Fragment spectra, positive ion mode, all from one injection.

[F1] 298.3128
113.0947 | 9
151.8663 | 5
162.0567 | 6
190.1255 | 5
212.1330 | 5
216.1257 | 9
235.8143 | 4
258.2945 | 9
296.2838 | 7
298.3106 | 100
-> Ion formula probably C19H40NO+. This scan alone may not settle the call. It comes off at 11.4 min.

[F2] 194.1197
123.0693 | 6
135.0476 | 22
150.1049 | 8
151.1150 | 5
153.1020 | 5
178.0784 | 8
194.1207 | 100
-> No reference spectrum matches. No formula scored well. Mass differences fit HNCO to 151.1150, C3H9N to 135.0476. It comes off at 11.4 min.

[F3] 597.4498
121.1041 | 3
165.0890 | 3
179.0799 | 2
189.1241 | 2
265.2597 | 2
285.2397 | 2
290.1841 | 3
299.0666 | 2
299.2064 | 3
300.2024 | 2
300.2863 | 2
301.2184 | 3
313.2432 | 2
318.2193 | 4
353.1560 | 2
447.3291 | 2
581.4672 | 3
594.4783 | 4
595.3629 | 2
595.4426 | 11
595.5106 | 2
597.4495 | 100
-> Ion formula probably C38H61O5+. This scan alone may not settle the call. It comes off at 11.4 min.

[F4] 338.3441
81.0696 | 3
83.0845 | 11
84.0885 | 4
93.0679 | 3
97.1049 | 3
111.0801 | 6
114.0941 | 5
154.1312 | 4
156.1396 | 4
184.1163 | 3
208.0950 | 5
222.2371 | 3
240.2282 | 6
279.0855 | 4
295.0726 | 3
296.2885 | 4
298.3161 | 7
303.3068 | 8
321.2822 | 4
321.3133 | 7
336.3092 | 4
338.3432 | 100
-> Ion formula probably C22H44NO+. It comes off at 11.5 min.

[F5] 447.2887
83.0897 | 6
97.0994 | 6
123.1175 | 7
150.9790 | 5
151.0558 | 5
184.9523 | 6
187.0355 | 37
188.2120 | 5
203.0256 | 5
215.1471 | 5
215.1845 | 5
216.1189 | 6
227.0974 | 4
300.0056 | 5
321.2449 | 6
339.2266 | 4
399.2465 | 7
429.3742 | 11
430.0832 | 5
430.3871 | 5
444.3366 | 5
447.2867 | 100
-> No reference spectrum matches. No formula scored well. By mass alone: 123.1175 C9H15+, 97.0994 C7H13+. It comes off at 11.5 min.

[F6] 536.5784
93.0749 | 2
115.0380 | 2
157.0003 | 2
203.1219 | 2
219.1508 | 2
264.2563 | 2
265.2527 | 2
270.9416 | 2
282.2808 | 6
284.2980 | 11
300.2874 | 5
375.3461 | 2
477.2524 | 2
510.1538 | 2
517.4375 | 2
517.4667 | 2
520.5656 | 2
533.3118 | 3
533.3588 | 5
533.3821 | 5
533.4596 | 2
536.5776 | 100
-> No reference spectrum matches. No formula scored well. It comes off at 11.5 min.

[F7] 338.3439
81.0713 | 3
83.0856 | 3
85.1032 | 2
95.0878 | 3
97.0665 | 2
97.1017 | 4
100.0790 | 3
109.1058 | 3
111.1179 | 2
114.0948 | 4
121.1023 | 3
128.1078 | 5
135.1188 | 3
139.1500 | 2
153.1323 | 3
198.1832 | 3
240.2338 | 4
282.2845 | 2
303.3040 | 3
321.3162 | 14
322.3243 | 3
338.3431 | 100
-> Likely the lipid FA 22:1 amide (C22H43NO, [M+H]+). (p = 0.77). It comes off at 11.5 min.

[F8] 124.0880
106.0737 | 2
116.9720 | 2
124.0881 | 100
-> Ion formula probably C6H10N3+. This scan alone may not settle the call. It comes off at 11.5 min.

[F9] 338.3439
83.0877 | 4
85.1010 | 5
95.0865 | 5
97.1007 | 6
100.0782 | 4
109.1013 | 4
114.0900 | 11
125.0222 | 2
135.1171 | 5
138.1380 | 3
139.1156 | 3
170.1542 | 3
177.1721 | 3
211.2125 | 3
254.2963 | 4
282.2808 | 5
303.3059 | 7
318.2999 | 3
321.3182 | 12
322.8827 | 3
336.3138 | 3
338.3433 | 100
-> Likely the lipid FA 22:1 amide (C22H43NO, [M+H]+). (p = 0.75). It comes off at 11.5 min.

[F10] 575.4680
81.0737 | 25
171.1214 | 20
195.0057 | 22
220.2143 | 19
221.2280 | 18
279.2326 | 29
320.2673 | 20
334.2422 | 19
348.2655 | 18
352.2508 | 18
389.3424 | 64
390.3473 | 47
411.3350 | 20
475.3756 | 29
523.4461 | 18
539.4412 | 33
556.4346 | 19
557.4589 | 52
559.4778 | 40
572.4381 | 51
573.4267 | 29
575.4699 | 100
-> Ion formula probably C36H63O5+. This scan alone may not settle the call. It comes off at 11.6 min.

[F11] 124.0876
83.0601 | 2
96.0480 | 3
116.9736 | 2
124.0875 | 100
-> Ion formula probably C6H10N3+. This scan alone may not settle the call. It comes off at 11.6 min.

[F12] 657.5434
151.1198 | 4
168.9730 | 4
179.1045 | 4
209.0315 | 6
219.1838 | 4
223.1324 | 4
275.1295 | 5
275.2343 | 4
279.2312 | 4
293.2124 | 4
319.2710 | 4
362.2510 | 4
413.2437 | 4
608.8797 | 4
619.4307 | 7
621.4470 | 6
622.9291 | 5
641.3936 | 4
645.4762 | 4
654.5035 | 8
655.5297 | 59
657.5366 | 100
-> Ion formula probably C40H74NaO5+. This scan alone may not settle the call. It comes off at 11.6 min.

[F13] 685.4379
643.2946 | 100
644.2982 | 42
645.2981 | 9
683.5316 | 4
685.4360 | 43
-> Ion formula probably C42H63NaO4P+. Another ion of the same compound would help confirm this. Some main peaks are unassigned, so the spectrum may be mixed. It comes off at 11.7 min.

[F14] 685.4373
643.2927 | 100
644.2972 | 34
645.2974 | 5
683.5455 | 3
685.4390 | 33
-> Ion formula C42H63NaO4P+; adduct and structure open. Another ion of the same compound would help confirm this. Some main peaks are unassigned, so the spectrum may be mixed. It comes off at 11.8 min.

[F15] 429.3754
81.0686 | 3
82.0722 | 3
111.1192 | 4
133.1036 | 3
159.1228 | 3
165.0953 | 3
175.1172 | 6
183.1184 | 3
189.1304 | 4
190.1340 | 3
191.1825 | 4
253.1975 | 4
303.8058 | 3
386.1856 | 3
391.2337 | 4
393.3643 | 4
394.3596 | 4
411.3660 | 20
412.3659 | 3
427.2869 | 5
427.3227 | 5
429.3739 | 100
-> Ion formula C29H49O2+; adduct and structure open. This scan alone may not settle the call. It comes off at 11.8 min.

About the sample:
Organism: Mus musculus
Mass spectrometer: maXis
Treatment: high-fat diet
Method: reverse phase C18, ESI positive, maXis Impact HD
Genotype: Cd8a knockout
Material: feces
Strain: C57Bl/6
Antibiotics: none
Health: NASH, HCC, CD8KO
Extract: ethanol-water (9:1)
Time: 11 months
Dataset: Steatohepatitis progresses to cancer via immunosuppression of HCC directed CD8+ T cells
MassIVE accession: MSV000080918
